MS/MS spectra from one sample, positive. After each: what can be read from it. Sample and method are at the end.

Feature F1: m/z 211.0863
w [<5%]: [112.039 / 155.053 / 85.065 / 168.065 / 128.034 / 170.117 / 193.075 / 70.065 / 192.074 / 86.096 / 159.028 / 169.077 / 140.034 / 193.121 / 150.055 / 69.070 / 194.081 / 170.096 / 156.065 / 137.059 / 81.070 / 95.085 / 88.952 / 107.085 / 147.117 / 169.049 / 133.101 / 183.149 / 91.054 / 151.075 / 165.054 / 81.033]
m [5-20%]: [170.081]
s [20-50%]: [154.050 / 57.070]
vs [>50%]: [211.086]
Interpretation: Tentative composition C13H11N2O+. This spectrum alone may not be enough to confirm it. It comes off at 4.8 min.

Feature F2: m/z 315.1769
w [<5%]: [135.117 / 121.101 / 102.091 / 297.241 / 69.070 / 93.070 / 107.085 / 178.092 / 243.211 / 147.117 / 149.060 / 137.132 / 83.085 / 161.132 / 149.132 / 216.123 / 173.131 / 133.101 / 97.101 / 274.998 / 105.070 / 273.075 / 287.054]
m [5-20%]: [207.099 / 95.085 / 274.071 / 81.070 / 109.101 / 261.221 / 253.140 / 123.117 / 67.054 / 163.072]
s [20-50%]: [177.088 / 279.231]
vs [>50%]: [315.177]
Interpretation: Low-mass fragments fit 161.132 C12H17+, 149.132 C11H17+, 147.117 C11H15+, 137.132 C10H17+, 135.117 C10H15+, 133.101 C10H13+, 123.117 C9H15+, 121.101 C9H13+, 109.101 C8H13+, 107.085 C8H11+, 102.091 C5H12NO+, 95.085 C7H11+, 93.070 C7H9+, 83.085 C6H11+, 81.070 C6H9+, 69.070 C5H9+, 67.054 C5H7+. It comes off at 4.6 min.

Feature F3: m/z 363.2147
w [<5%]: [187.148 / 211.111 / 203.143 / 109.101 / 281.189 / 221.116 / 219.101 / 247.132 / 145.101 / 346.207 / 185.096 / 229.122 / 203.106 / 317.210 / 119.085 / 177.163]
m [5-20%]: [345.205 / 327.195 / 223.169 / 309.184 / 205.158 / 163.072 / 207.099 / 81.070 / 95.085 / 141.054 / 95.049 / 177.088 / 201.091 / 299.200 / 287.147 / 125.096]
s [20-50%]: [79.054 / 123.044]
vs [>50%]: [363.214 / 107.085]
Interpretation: Likely formula C21H30O5 ([M+H]+, ion C21H31O5+). A better scan would help confirm this. It comes off at 4.7 min.
Peak formulas, by exact mass: 79.054 C6H7+ | 81.070 C6H9+ | 95.049 C6H7O+ | 95.085 C7H11+ | 107.085 C8H11+ | 109.101 C8H13+ | 119.085 C9H11+ | 123.044 C7H7O2+ | 125.096 C8H13O+ | 141.054 C7H9O3+ | 145.101 C11H13+ | 177.163 C13H21+ | 185.096 C13H13O+ | 187.148 C14H19+ | 201.091 C13H13O2+ | 203.106 C13H15O2+ | 203.143 C14H19O+ | 205.158 C14H21O+ | 219.101 C13H15O3+ | 221.116 C13H17O3+ | 223.169 C14H23O2+ | 229.122 C15H17O2+ | 247.132 C15H19O3+ | 281.189 C20H25O+ (loss of CH6O4) | 299.200 C20H27O2+ (loss of CH2O2 + H2O) | 309.184 C21H25O2+ (loss of 3 H2O) | 317.210 C20H29O3+ (loss of CH2O2) | 327.195 C21H27O3+ (loss of 2 H2O) | 345.205 C21H29O4+ (loss of H2O) | 363.214 C21H31O5+ precursor

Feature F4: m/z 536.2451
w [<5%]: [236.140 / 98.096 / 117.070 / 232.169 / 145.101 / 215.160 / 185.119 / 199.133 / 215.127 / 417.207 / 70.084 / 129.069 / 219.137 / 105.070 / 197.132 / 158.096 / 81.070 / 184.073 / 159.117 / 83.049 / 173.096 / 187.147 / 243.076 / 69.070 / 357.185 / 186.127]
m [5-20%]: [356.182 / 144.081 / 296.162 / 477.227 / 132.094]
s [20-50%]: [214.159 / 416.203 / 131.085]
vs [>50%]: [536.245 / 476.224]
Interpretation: Mass differences fit C2H4O2 to 476.224, C6H12O6 to 356.182. Low-mass fragments fit 145.101 C11H13+, 144.081 C10H10N+, 131.085 C10H11+, 117.070 C9H9+, 98.096 C6H12N+. Formula candidates: C25H39NNaO10+ (score 0.24, explains 90%). It comes off at 5.6 min.

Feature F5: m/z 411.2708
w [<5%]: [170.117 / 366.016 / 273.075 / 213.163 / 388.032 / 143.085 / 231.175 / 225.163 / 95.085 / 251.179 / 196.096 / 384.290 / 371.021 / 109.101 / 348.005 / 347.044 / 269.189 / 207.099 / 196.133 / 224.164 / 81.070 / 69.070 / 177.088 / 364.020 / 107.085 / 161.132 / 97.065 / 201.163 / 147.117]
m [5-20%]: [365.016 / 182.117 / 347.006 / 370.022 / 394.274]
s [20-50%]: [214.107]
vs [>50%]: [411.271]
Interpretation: Low-mass fragments fit 170.117 C9H16NO2+, 161.132 C12H17+, 147.117 C11H15+, 143.085 C11H11+, 109.101 C8H13+, 107.085 C8H11+, 97.065 C6H9O+, 95.085 C7H11+, 81.070 C6H9+, 69.070 C5H9+. It comes off at 5.4 min.

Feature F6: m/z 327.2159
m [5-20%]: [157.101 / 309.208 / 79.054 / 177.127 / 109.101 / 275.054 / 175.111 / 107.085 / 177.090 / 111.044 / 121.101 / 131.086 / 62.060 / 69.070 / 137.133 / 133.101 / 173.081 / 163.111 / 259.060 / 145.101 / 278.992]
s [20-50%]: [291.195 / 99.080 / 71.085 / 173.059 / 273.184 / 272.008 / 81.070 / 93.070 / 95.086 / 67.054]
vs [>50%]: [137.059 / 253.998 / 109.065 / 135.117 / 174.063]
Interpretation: Likely formula C18H30O5 ([M+H]+, ion C18H31O5+). It comes off at 4.6 min.
Peak formulas, by exact mass: 67.054 C5H7+ | 69.070 C5H9+ | 71.085 C5H11+ | 79.054 C6H7+ | 81.070 C6H9+ | 93.070 C7H9+ | 95.086 C7H11+ | 99.080 C6H11O+ | 107.085 C8H11+ | 109.065 C7H9O+ | 109.101 C8H13+ | 111.044 C6H7O2+ | 121.101 C9H13+ | 131.086 C10H11+ | 133.101 C10H13+ | 135.117 C10H15+ | 137.059 C8H9O2+ | 137.133 C10H17+ | 145.101 C11H13+ | 157.101 C12H13+ | 163.111 C11H15O+ | 173.059 C11H9O2+ | 173.081 C8H13O4+ | 175.111 C12H15O+ | 177.090 C11H13O2+ | 177.127 C12H17O+ | 273.184 C18H25O2+ (loss of 3 H2O) | 291.195 C18H27O3+ (loss of 2 H2O)

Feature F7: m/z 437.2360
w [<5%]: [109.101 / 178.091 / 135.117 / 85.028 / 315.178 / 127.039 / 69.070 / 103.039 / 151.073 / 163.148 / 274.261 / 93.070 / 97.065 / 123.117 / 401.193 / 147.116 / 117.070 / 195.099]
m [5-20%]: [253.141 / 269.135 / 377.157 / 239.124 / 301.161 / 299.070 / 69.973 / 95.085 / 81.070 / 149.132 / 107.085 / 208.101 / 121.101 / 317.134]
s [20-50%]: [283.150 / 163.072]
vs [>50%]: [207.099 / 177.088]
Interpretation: Low-mass fragments fit 149.132 C11H17+, 121.101 C9H13+, 107.085 C8H11+, 95.085 C7H11+, 81.070 C6H9+. It comes off at 4.7 min.

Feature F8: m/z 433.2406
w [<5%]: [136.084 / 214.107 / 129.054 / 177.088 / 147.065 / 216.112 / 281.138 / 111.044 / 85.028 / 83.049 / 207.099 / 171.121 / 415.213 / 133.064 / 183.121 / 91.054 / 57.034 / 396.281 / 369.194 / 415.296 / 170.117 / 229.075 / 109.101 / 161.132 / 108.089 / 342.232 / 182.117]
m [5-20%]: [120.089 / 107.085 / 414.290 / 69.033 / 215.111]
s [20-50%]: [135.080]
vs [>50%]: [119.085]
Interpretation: Ion formula C24H34NO6+; adduct and structure open. The selected precursor is its M+1 isotope peak. It comes off at 5.9 min.

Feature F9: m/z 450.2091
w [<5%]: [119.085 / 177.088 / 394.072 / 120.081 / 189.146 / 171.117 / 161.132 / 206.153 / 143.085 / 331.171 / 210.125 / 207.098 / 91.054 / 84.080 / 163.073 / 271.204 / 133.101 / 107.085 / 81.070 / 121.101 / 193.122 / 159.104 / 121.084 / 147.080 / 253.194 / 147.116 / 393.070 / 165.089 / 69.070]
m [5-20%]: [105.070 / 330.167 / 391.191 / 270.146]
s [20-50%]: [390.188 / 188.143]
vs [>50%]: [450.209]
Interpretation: Mass differences fit C2H4O2 to 390.188, C6H12O6 to 270.146. Low-mass fragments fit 171.117 C13H15+, 120.081 C8H10N+, 119.085 C9H11+, 105.070 C8H9+. It comes off at 5.4 min.

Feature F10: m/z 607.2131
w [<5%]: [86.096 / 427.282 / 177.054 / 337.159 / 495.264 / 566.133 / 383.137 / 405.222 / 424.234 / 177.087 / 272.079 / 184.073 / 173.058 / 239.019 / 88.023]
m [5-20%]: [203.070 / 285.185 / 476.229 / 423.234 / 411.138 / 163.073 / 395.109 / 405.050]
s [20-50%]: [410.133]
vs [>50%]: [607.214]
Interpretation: Likely formula C31H36O11 ([M+Na]+, ion C31H36NaO11+). It comes off at 4.5 min.
Candidates for C31H36O11 [M+Na]+, with the chance of each: Hedyotol C, COc1cc(C(O)C(CO)Oc2c(OC)cc(C3OCC4C(c5ccc(O)c(OC)c5)OCC34)cc2OC)ccc1O, p=13% | buddlenol B, COc1cc(C(O)C(CO)Oc2c(OC)cc(C3Oc4c(OC)cc(C=CCO)cc4C3CO)cc2OC)ccc1O, p=11% | COc1cc(C(O)C(CO)Oc2c(OC)cc(C3OC(c4ccc(O)c(OC)c4)C4COCC34)cc2OC)ccc1O, p=7% | COc1cc(C(O)C(OC)Oc2c(OC)cc(C3OCC4C(c5ccc(O)c(OC)c5)OCC34)cc2OC)ccc1O, p=6% | Ficusesquilignan A, COc1cc(C(O)C(CO)Oc2ccc(C3OCC4C(c5cc(OC)c(O)c(OC)c5)OCC34)cc2OC)ccc1O, p=5% | other, p=58%
Peak formulas, by exact mass: 163.073 C8H12NaO2+ | 177.054 C10H9O3+ | 203.070 C12H11O3+ | 285.185 C19H25O2+ | 337.159 C25H21O+ | 395.109 C20H20NaO7+ | 410.133 C21H23NaO7+• | 607.214 C31H36NaO11+ precursor

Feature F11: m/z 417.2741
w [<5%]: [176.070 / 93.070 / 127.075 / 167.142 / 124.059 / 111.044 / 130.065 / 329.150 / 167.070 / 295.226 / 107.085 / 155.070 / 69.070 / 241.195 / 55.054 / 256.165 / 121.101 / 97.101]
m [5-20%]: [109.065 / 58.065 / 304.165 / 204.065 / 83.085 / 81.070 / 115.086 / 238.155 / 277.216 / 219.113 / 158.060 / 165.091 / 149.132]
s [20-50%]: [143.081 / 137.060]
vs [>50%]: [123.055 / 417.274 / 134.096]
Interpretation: Formula candidates: C24H37N2O4+ (score 0.76, explains 91%). If right, neutral C24H36N2O4, [M+H]+. If C24H37N2O4+: main product ions: 277.216 C18H29O2+, 219.113 C12H15N2O2+, 204.065 C11H10NO3+, 176.070 C10H10NO2+, 165.091 C10H13O2+, 158.060 C10H8NO+, 149.132 C11H17+, 143.081 C6H11N2O2+, 137.060 C8H9O2+, 134.096 C9H12N+, 127.075 C7H11O2+, 123.055 C6H7N2O+, 115.086 C5H11N2O+, 109.065 C7H9O+, 93.070 C7H9+, 83.085 C6H11+, 81.070 C6H9+, 58.065 C3H8N+. It comes off at 4.7 min.

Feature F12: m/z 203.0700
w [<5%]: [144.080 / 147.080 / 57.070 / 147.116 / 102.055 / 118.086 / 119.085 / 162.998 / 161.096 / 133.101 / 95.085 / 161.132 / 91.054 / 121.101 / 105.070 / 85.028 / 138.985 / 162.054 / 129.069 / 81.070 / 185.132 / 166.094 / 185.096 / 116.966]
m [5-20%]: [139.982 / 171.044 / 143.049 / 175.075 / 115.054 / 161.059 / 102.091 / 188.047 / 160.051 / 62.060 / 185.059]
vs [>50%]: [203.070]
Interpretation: Ion formula C12H11O3+; adduct and structure open. It comes off at 4.6 min.
Candidates for C12H12O4 [M+H-H2O]+, with the chance of each: Feruperic acid, COc1cc(C=CC=CC(=O)O)ccc1O, p=10% | Niveoglaucin A, COc1c(O)cccc1C=CC=CC(=O)O, p=7% | other, p=83%
Peak formulas, by exact mass: 85.028 C4H5O2+ | 91.054 C7H7+ | 105.070 C8H9+ (loss of C4H2O3) | 115.054 C9H7+ (loss of C3H4O3) | 119.085 C9H11+ (loss of C3O3) | 129.069 C10H9+ (loss of C2H2O3) | 143.049 C10H7O+ (loss of C2H4O2) | 147.080 C10H11O+ (loss of C2O2) | 160.051 C10H8O2+• | 161.059 C10H9O2+ (loss of C2H2O) | 171.044 C11H7O2+ (loss of CH4O) | 175.075 C11H11O2+ (loss of CO) | 185.059 C12H9O2+ (loss of H2O) | 188.047 C11H8O3+• | 203.070 C12H11O3+ precursor

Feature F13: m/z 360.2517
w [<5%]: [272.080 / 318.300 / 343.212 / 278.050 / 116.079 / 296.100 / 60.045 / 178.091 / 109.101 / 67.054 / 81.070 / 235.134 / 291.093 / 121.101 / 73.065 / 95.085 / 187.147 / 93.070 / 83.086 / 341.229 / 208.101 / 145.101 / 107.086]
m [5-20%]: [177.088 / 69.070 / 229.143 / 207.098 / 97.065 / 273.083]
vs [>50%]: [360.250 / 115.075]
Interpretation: Low-mass fragments fit 115.075 C6H11O2+, 97.065 C6H9O+, 69.070 C5H9+. Formula candidates: C22H34NO3+ (score 0.18, explains 45%). It comes off at 5.9 min.

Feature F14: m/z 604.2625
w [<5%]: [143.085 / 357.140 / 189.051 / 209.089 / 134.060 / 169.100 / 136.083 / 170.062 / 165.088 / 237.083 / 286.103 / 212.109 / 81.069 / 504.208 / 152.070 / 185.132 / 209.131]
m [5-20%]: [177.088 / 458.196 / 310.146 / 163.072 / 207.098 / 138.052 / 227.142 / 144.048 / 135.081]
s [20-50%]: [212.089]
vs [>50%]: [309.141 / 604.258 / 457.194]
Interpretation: Likely formula C31H39N3O8 ([M+Na]+, ion C31H39N3NaO8+). It comes off at 5.3 min.
Peak formulas, by exact mass: 135.081 C9H11O+ | 138.052 C5H9NNaO2+ | 143.085 C11H11+ | 163.072 C8H12NaO2+ | 177.088 C9H14NaO2+ | 207.098 C10H16NaO3+ | 212.089 C8H15NNaO4+ | 227.142 C16H19O+ | 309.141 C13H22N2NaO5+ | 457.194 C22H30N2NaO7+ | 604.258 C31H39N3NaO8+ precursor

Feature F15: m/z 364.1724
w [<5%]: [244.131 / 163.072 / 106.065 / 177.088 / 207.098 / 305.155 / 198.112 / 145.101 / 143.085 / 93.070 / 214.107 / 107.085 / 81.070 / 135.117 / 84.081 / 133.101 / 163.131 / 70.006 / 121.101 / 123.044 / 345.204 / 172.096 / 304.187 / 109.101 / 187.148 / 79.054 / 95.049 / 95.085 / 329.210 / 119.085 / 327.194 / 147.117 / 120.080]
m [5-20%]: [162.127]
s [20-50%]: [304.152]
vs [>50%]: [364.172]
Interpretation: Likely formula C17H27NO6 ([M+Na]+, ion C17H27NNaO6+). A better scan would help confirm this. It comes off at 5.1 min.
Peak formulas, by exact mass: 79.054 C6H7+ | 81.070 C6H9+ | 84.081 C5H10N+ | 93.070 C7H9+ | 95.049 C6H7O+ | 95.085 C7H11+ | 106.065 C7H8N+ | 107.085 C8H11+ | 109.101 C8H13+ | 119.085 C9H11+ | 120.080 C8H10N+ | 121.101 C9H13+ | 123.044 C7H7O2+ | 133.101 C10H13+ | 135.117 C10H15+ | 143.085 C11H11+ | 145.101 C11H13+ | 147.117 C11H15+ | 162.127 C11H16N+ | 163.072 C8H12NaO2+ | 172.096 C8H14NO3+ | 177.088 C9H14NaO2+ | 187.148 C14H19+ | 198.112 C10H16NO3+ | 207.098 C10H16NaO3+ | 214.107 C10H16NO4+ | 244.131 C13H19NNaO2+ | 304.152 C15H23NNaO4+ (loss of C2H4O2) | 364.172 C17H27NNaO6+ precursor

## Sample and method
Instrument: Q Exactive
This injection: time: 3 weeks; method: C18 reverse phase, positive ESI, Q Exactive; material: fungal culture extract; extract: ethyl acetate; run type: medium control
Data set: Chemical and Genetic Fungal Diversity
Accession: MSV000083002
